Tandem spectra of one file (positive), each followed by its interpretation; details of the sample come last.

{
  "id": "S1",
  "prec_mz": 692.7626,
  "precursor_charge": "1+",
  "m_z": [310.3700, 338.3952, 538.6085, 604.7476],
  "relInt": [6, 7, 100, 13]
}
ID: Likely inorganic or metal-containing ion. This scan alone may not settle the call. Observed at 4666 s.

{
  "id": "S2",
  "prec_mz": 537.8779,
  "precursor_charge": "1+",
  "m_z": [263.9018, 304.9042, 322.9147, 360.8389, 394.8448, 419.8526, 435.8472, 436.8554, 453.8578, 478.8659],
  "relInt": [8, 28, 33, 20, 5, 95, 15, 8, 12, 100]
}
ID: Likely inorganic or metal-containing ion. Observed at 4697 s.

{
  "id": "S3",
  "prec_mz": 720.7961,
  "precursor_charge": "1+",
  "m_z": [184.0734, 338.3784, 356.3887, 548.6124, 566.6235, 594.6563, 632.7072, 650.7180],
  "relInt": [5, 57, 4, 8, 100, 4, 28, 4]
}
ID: Best ion formula, uncertain: C49H102NO+. Observed at 4720 s.
Peak formulas, by exact mass: 338.3784 C23H48N+; 356.3887 C23H50NO+; 548.6124 C38H78N+; 566.6235 C38H80NO+; 594.6563 C40H84NO+; 632.7072 C44H90N+; 650.7180 C44H92NO+

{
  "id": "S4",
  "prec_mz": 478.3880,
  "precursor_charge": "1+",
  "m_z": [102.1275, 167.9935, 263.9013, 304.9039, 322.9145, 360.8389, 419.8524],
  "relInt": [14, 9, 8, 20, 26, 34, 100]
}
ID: Best ion formula, uncertain: C29H52NO4+. This scan alone may not settle the call. Much of the strong signal is not assigned to this ion. Observed at 4757 s.

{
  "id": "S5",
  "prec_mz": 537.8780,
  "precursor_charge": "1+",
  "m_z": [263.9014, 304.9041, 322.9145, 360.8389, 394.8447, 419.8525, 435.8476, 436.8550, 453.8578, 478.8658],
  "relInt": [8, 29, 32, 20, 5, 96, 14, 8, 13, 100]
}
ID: Likely inorganic or metal-containing ion. Observed at 4761 s.

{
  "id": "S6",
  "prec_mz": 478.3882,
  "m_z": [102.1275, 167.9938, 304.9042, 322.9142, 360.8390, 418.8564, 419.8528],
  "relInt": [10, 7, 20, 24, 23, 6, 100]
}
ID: Best ion formula, uncertain: C29H52NO4+. This scan alone may not settle the call. Much of the strong signal is not assigned to this ion. Observed at 4822 s.

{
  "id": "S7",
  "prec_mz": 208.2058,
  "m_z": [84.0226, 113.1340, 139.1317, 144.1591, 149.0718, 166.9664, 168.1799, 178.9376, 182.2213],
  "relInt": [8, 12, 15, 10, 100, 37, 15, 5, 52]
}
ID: Best ion formula, uncertain: C14H26N+. Much of the strong signal is not assigned to this ion. Observed at 4824 s.

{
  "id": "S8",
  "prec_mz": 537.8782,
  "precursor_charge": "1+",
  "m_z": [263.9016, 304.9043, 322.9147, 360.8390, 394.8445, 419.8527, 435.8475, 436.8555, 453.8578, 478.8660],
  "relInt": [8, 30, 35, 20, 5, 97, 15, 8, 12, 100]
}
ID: Likely inorganic or metal-containing ion. Observed at 4826 s.

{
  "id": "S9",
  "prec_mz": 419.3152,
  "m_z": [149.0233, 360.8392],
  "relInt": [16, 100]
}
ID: Ion C26H43O4+, likely [M+H]+ of C26H42O4; structure open. Much of the strong signal is not assigned to this ion. Observed at 4873 s.

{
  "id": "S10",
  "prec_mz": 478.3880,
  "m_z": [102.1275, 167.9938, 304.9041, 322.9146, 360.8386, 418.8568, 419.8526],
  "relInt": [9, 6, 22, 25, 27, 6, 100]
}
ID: Best ion formula, uncertain: C29H52NO4+. This scan alone may not settle the call. Much of the strong signal is not assigned to this ion. Observed at 4886 s.

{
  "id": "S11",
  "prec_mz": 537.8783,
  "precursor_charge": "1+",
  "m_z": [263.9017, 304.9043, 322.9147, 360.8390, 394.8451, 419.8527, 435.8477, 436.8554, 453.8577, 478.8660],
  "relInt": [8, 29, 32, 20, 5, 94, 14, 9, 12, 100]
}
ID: Likely inorganic or metal-containing ion. Observed at 4890 s.

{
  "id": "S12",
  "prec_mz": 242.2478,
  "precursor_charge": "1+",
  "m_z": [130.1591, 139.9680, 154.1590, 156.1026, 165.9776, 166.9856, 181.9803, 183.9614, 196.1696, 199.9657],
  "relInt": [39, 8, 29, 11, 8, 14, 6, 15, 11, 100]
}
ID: Small ions: 154.1590 C10H20N+, 130.1591 C8H20N+. No formula scored well. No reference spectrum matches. Observed at 4896 s.

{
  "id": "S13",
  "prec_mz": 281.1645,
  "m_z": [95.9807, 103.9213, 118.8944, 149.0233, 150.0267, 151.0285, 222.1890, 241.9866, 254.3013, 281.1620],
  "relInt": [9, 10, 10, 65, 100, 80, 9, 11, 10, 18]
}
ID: Best ion formula, uncertain: C18H21N2O+. This scan alone may not settle the call. Observed at 4910 s.

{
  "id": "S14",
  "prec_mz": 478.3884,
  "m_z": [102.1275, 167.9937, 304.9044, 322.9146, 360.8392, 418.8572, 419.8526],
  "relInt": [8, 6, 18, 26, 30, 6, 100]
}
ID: Best ion formula, uncertain: C29H52NO4+. This scan alone may not settle the call. Much of the strong signal is not assigned to this ion. Observed at 4951 s.

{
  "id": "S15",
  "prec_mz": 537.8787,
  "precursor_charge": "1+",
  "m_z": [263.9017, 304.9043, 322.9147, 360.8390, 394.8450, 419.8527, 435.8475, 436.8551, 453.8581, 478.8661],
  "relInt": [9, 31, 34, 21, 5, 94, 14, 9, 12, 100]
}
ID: Likely inorganic or metal-containing ion. Observed at 4955 s.

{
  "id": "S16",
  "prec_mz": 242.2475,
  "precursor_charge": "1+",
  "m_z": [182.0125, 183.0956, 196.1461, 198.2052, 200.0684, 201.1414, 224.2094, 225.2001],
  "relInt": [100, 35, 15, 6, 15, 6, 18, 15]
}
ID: Best ion formula, uncertain: C15H32NO+. This scan alone may not settle the call. Much of the strong signal is not assigned to this ion. Observed at 4960 s.

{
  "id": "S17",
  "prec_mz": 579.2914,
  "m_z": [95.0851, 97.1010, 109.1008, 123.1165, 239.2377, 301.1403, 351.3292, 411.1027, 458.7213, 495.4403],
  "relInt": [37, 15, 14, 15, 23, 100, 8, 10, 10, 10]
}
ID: Best ion formula, uncertain: C32H44NaO8+. Observed at 4986 s.
Peak formulas, by exact mass: 95.0851 C7H11+; 97.1010 C7H13+; 109.1008 C8H13+; 123.1165 C9H15+; 239.2377 C16H31O+; 301.1403 C16H22NaO4+; 411.1027 C20H20NaO8+

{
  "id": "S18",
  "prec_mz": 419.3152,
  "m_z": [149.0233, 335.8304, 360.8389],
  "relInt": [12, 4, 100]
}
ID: Ion C26H43O4+, likely [M+H]+ of C26H42O4; structure open. Much of the strong signal is not assigned to this ion. Observed at 4993 s.

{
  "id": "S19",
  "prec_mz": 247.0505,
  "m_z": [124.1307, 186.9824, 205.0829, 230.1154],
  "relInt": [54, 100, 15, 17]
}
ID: Best ion formula, uncertain: C9H13Cl2N4+. Observed at 5003 s.
Chance of each structure for C9H12Cl2N4 [M+H]+: 2-(2-aminoethyl)-1-(2,6-dichlorophenyl)guanidine, NCCN=C(N)Nc1c(Cl)cccc1Cl: 0.12; none of these: 0.88
Peak formulas, by exact mass: 186.9824 C7H5Cl2N2+

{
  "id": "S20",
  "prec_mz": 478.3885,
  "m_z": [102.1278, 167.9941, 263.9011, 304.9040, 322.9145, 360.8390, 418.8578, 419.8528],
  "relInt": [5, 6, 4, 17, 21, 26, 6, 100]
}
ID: Best ion formula, uncertain: C29H52NO4+. This scan alone may not settle the call. Much of the strong signal is not assigned to this ion. Observed at 5015 s.

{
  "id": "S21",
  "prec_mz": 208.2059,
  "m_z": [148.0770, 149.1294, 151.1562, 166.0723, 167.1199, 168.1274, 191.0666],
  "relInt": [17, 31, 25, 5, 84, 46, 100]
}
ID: Best ion formula, uncertain: C14H26N+. Much of the strong signal is not assigned to this ion. Observed at 5016 s.

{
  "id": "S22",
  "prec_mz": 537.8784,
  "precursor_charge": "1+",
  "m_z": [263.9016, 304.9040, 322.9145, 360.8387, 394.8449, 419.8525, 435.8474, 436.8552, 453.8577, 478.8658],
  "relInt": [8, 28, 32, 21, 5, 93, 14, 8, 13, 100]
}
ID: Likely inorganic or metal-containing ion. Observed at 5019 s.

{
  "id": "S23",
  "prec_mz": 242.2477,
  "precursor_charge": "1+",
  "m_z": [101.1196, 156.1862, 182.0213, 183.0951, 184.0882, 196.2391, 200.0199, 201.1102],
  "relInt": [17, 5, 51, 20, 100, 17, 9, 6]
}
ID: Best ion formula, uncertain: C15H32NO+. This scan alone may not settle the call. Much of the strong signal is not assigned to this ion. Observed at 5026 s.

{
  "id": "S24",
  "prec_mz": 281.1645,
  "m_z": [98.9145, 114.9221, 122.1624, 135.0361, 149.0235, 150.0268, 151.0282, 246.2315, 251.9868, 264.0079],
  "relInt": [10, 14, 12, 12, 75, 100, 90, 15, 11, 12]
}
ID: Best ion formula, uncertain: C18H21N2O+. This scan alone may not settle the call. Observed at 5037 s.

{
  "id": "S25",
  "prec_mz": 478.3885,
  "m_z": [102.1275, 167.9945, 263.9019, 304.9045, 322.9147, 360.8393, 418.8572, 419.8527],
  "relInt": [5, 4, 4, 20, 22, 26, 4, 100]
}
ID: Best ion formula, uncertain: C29H52NO4+. This scan alone may not settle the call. Much of the strong signal is not assigned to this ion. Observed at 5078 s.

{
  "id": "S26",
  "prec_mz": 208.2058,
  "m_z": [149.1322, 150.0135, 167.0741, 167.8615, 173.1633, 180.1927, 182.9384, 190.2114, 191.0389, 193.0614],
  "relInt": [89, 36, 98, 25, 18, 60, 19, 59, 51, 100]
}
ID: Best ion formula, uncertain: C14H26N+. Much of the strong signal is not assigned to this ion. Observed at 5080 s.

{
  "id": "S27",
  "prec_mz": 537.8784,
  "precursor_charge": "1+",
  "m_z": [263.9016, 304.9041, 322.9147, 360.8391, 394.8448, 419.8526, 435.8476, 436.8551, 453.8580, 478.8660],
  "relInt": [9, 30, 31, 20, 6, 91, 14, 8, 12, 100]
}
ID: Likely inorganic or metal-containing ion. Observed at 5082 s.

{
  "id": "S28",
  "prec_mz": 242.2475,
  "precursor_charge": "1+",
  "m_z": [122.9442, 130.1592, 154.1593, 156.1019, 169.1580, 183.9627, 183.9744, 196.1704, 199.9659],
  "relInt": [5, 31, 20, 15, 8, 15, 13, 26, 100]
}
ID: Small ions: 154.1593 C10H20N+, 130.1592 C8H20N+. No formula scored well. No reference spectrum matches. Observed at 5086 s.

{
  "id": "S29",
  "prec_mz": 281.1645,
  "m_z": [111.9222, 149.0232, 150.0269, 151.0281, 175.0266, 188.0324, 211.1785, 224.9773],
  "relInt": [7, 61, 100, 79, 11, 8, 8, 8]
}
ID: Best ion formula, uncertain: C18H21N2O+. This scan alone may not settle the call. Observed at 5102 s.

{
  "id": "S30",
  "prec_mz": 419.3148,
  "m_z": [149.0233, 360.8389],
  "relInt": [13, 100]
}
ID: Ion C26H43O4+, likely [M+H]+ of C26H42O4; structure open. Much of the strong signal is not assigned to this ion. Observed at 5122 s.

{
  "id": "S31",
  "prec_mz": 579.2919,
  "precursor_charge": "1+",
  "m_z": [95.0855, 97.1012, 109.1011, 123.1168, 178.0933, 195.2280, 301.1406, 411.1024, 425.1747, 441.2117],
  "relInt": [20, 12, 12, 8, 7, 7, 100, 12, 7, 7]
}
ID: Best ion formula, uncertain: C32H44NaO8+. This scan alone may not settle the call. Observed at 5127 s.
Peak formulas, by exact mass: 95.0855 C7H11+; 97.1012 C7H13+; 109.1011 C8H13+; 123.1168 C9H15+; 301.1406 C16H22NaO4+

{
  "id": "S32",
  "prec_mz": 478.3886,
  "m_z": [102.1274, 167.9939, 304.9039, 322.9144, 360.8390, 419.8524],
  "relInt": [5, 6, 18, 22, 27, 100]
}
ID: Best ion formula, uncertain: C29H52NO4+. This scan alone may not settle the call. Much of the strong signal is not assigned to this ion. Observed at 5142 s.

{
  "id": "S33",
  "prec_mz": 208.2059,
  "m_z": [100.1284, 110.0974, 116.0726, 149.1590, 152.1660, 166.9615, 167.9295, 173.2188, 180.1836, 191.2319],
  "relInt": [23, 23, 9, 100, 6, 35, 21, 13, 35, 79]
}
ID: Ion formula C14H26N+; adduct and structure open. This scan alone may not settle the call. Much of the strong signal is not assigned to this ion. Observed at 5144 s.

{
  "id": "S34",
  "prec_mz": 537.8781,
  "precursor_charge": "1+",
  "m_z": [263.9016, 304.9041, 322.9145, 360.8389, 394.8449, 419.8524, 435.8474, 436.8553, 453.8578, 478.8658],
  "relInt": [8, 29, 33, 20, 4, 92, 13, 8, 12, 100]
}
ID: Likely inorganic or metal-containing ion. Observed at 5146 s.

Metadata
Sample origin: Homo sapiens
MS platform: LTQ Orbitrap Velos
Time: 48 h
Method: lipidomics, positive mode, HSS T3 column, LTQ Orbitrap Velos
Extract: MPLEx chloroform phase (lipids)
Material: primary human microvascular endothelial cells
Treatment: mock infection
Title: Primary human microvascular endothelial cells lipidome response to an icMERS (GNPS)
